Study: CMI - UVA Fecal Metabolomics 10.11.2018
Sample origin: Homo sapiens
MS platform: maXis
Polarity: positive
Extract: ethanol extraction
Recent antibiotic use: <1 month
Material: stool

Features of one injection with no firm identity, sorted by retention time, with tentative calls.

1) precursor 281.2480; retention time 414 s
mz[97.1004]=100 = C7H13+ (loss of C11H20O2)
mz[83.0850]=76 = C6H11+ (loss of C12H22O2)
mz[263.2381]=51
mz[111.1169]=45 = C8H15+ (loss of C10H18O2)
mz[245.2259]=45 = C18H29+ (loss of 2 H2O)
mz[95.0857]=44 = C7H11+ (loss of C11H22O2)
mz[109.1013]=41 = C8H13+ (loss of C10H20O2)
mz[165.1267]=30 = C11H17O+ (loss of C7H16O)
mz[161.1324]=26
mz[81.0696]=24 = C6H9+
mz[105.0688]=24 = C8H9+ (loss of C10H24O2)
mz[121.0993]=24
mz[119.0865]=23
mz[133.1010]=23 = C10H13+ (loss of C8H20O2)
Call: C18H33O2+; most likely C18H32O2 as [M+H]+. No structure assigned.

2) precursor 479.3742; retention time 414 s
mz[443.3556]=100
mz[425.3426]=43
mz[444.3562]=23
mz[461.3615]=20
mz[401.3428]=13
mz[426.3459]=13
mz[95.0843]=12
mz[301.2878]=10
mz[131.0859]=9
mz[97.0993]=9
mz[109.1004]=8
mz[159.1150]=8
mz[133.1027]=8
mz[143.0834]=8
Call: Ion formula C29H51O5+; adduct and structure open. A better scan would help confirm this.

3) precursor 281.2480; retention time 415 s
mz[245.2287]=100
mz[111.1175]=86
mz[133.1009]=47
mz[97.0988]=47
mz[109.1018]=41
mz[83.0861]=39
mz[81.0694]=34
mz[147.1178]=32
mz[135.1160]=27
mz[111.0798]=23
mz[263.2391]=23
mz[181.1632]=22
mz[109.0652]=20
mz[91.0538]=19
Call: Ion formula C18H33O2+; adduct and structure open.

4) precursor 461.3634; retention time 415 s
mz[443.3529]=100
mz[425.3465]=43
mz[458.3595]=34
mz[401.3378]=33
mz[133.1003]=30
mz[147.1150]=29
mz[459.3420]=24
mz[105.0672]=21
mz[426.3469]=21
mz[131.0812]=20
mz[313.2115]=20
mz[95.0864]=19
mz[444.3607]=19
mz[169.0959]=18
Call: Ion formula probably C29H49O4+.

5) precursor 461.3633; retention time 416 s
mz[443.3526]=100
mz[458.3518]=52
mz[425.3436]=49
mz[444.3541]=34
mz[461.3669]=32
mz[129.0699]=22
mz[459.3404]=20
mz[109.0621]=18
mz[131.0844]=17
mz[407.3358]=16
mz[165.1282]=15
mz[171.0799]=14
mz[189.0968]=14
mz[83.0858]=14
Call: Ion formula probably C29H49O4+.

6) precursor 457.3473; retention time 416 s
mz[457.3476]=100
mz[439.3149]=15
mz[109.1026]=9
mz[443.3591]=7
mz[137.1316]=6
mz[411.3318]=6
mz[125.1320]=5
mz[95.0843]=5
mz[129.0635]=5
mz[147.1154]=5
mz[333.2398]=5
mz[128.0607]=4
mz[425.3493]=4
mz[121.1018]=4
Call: Small ions: 125.1320 C9H17+. Formula: undetermined. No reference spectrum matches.

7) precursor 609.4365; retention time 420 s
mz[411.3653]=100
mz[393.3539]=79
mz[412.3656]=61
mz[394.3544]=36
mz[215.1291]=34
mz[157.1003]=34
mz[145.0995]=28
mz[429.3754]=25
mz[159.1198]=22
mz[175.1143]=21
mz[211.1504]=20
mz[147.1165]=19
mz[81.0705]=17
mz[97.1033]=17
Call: Ion formula C35H61O8+; adduct and structure open. A better scan would help confirm this.

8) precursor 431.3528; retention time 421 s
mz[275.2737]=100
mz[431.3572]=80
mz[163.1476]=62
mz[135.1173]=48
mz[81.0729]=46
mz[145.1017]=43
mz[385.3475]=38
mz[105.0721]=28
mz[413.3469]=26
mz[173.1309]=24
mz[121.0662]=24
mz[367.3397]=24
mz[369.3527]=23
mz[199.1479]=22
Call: Precursor loses CH2O2 to 385.3475. Small ions: 163.1476 C12H19+. Formula: undetermined. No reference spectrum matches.

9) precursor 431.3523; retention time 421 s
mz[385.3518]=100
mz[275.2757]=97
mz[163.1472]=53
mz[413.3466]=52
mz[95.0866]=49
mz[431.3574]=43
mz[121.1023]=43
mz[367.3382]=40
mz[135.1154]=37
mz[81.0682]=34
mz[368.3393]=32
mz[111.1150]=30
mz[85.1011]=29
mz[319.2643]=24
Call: Ion formula C28H47O3+; adduct and structure open.

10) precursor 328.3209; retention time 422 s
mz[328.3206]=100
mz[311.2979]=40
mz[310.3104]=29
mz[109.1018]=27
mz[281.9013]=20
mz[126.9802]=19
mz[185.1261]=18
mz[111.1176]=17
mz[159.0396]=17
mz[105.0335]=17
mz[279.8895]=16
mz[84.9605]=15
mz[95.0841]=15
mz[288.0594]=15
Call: Ion formula probably C20H42NO2+. Much of the strong signal is not assigned to this ion.

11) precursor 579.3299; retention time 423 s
mz[262.9959]=100
mz[235.0005]=56 = C7H8O7P+
mz[180.9902]=52 = C4H6O6P+
mz[216.9899]=47 = C7H6O6P+
mz[449.1969]=44
mz[145.0045]=40 = C5H6O3P+
mz[152.9938]=39 = C3H6O5P+
mz[188.9957]=39
mz[244.9846]=29 = C8H6O7P+
mz[319.0575]=28
mz[237.0519]=24 = C8H14O6P+
mz[375.1212]=21
mz[162.9786]=18 = C4H4O5P+
mz[170.9850]=18
Call: Ion formula probably C28H52O10P+.

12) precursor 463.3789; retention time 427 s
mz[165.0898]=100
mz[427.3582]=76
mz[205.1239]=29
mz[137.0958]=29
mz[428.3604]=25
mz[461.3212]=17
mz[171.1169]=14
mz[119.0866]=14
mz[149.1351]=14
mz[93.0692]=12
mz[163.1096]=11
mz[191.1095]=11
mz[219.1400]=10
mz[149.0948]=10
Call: Ion formula probably C29H51O4+.

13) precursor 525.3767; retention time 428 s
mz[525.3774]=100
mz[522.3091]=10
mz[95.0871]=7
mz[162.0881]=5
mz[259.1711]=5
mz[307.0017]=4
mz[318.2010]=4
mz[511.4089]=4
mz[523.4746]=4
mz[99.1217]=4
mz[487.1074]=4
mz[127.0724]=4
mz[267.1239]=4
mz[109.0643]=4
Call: Small ions: 109.0643 C7H9O+. Formula: undetermined. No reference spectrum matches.

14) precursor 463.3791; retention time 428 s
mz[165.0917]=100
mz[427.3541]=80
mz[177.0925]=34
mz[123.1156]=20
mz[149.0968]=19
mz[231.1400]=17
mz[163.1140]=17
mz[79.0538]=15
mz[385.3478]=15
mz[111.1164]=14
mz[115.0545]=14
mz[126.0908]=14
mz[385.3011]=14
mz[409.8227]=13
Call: C29H51O4+; most likely C29H50O4 as [M+H]+. No structure assigned.

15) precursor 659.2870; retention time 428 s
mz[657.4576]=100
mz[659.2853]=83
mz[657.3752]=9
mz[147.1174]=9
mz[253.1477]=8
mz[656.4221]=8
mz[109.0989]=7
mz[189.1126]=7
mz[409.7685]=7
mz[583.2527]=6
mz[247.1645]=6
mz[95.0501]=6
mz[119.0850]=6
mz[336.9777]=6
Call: Ion formula probably C33H50NaO8P2+. Another ion of the same compound would help confirm this.

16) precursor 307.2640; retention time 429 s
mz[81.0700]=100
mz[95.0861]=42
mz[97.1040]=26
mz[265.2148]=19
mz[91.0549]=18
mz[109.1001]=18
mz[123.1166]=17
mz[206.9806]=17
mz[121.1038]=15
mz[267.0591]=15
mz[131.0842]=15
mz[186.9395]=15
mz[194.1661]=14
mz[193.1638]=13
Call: Ion formula C20H35O2+; adduct and structure open.

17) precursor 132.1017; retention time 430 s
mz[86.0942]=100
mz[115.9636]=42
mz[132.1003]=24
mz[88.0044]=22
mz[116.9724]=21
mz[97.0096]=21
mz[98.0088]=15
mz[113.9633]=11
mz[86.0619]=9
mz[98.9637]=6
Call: Ion formula probably C6H14NO2+. A better scan would help confirm this. Much of the strong signal is not assigned to this ion.

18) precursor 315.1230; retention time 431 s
mz[149.0599]=100 = C9H9O2+ (loss of C9H10O3)
mz[105.0325]=28 = C7H5O+
mz[150.0638]=23
mz[75.0443]=12 = C3H7O2+
mz[195.1343]=7
mz[313.2094]=5
mz[223.0912]=5
mz[87.0480]=5
mz[92.9460]=5
mz[239.2530]=5
mz[83.0832]=4
mz[174.9046]=4
mz[79.0203]=4
mz[105.0023]=4
Call: Tentatively Diethylene glycol dibenzoate, O=C(OCCOCCOC(=O)c1ccccc1)c1ccccc1 or a related isomer (C18H18O5, [M+H]+). A better scan would help confirm this.
Possible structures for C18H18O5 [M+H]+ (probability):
39% Diethylene glycol dibenzoate, O=C(OCCOCCOC(=O)c1ccccc1)c1ccccc1
61% not listed

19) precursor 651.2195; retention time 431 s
mz[337.1071]=100 = C20H17O5+
mz[338.1121]=23
mz[107.0862]=16 = C8H11+
mz[648.4587]=16
mz[647.4698]=14
mz[93.0696]=11 = C7H9+
mz[189.1109]=11 = C9H17O4+
mz[215.1247]=11 = C9H20NaO4+
mz[321.2501]=10
mz[226.0176]=9
mz[133.0996]=8
mz[159.1138]=7
mz[391.2518]=7
mz[435.2615]=7
Call: Ion formula C36H36NaO10+; adduct and structure open. A better scan would help confirm this.

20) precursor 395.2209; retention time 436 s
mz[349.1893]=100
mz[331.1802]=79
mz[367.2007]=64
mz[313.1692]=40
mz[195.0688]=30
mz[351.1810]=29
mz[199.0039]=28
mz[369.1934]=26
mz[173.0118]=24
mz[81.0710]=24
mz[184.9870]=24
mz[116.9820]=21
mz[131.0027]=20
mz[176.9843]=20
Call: Formula: undetermined. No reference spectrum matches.

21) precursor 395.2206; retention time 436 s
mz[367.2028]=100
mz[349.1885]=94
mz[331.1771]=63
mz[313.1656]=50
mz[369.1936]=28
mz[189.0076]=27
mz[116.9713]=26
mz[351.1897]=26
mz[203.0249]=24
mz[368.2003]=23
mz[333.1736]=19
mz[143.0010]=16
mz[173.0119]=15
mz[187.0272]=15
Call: Reads as iron adduct ion (FeC17H38N3O2Na+).

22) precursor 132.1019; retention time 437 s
mz[86.0960]=100 = C5H12N+ (loss of CH2O2)
mz[132.1034]=40
mz[88.0055]=17
mz[79.0004]=10
mz[87.0981]=5
mz[109.0191]=5
mz[115.9619]=5
Call: Tentatively Leucine, CC(C)CC(N)C(=O)O or a related isomer (C6H13NO2, [M+H]+). Class: Carboxylic acids and derivatives.
Possible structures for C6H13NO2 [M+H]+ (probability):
52% Leucine, CC(C)CC(N)C(=O)O
7% Isoleucine, CCC(C)C(N)C(=O)O
41% not listed

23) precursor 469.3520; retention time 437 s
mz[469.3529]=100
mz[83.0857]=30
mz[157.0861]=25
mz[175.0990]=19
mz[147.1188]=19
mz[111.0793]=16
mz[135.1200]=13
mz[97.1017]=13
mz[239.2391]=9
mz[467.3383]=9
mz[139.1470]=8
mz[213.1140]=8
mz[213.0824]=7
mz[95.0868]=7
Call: Small ions: 157.0861 C8H13O3+, 83.0857 C6H11+. Formula: undetermined. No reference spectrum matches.

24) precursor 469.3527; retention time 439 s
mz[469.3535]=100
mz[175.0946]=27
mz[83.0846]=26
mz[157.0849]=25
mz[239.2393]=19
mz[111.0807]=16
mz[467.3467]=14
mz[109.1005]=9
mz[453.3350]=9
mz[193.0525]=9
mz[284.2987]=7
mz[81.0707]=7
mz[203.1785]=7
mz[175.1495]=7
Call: Ion formula probably C27H49O6+.

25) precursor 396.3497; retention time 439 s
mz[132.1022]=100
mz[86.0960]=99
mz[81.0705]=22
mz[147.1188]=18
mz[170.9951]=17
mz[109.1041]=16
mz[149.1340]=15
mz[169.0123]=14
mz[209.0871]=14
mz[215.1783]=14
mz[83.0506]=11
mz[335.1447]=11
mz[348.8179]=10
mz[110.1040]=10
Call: Small ions: 132.1022 C6H14NO2+, 86.0960 C5H12N+. Commonly read as 86.0960 (leucine or isoleucine immonium), though other structures fit. Formula: undetermined. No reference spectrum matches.

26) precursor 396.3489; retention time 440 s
mz[132.1018]=100 = C6H14NO2+
mz[86.0968]=51 = C5H12N+
mz[81.0710]=28
mz[215.1849]=18
mz[97.1007]=16 = C7H13+
mz[160.9910]=14
mz[87.0984]=13
mz[163.1515]=12
mz[142.9993]=12
mz[121.1057]=11
mz[123.1171]=11 = C9H15+
mz[125.0612]=11
mz[199.0119]=11
mz[396.3528]=11
Call: Tentatively the lipid FA 18:1 amide of leucine (C24H45NO3, [M+H]+). A better scan would help confirm this.

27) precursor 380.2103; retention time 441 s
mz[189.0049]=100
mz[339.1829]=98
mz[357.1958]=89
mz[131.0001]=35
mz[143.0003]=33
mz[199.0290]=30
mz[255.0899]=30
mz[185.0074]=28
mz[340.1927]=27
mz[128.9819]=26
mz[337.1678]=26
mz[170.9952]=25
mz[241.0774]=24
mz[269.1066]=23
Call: Formula: undetermined. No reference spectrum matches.

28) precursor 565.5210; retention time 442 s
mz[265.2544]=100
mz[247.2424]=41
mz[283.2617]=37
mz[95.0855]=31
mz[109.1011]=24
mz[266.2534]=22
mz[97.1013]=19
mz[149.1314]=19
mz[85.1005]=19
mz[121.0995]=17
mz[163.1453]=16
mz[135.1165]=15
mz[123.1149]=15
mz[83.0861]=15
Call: Ion formula C36H69O4+; adduct and structure open. A better scan would help confirm this.

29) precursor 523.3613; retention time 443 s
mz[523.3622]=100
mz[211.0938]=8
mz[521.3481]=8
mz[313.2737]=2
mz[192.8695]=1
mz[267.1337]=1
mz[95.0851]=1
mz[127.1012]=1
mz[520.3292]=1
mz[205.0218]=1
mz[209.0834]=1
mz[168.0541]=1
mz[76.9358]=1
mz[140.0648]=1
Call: Ion formula probably C28H52NaO7+.
